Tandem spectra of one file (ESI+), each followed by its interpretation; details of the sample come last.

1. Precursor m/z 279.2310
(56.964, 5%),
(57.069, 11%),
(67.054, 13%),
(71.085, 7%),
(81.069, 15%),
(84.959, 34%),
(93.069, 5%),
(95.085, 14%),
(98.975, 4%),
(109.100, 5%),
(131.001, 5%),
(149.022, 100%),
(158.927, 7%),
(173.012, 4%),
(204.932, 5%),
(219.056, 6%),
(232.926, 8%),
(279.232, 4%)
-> Ion formula probably C18H31O2+. Some main peaks are unassigned, so the spectrum may be mixed. Elutes at 687 s.

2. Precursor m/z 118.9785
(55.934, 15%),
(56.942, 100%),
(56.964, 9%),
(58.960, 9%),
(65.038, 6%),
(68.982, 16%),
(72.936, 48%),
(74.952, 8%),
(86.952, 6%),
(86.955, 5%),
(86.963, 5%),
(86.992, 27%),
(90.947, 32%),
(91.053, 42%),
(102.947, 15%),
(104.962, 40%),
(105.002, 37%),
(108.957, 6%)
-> Probably not a sample metabolite as such: iron adduct ion, FeC2H7O2+. Confidence 0.97. Elutes at 688 s.

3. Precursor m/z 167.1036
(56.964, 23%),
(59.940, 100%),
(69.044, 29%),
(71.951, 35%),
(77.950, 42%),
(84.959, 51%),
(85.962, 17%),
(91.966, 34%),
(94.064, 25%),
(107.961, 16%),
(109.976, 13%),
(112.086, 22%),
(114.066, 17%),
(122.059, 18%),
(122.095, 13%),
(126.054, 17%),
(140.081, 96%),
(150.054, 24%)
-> Fragments with one fitting formula: 140.081 C6H10N3O+, 122.095 C8H12N+, 122.059 C7H8NO+, 114.066 C4H8N3O+, 112.086 C5H10N3+, 94.064 C6H8N+. No confident formula. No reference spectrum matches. Elutes at 688 s.

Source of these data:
Mass spectrometer: Orbitrap Fusion Lumos
Study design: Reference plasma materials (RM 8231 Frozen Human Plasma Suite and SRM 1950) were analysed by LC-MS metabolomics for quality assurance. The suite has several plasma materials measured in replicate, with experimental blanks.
Method: C18 HSS T3, positive mode
Run type: blank
Study: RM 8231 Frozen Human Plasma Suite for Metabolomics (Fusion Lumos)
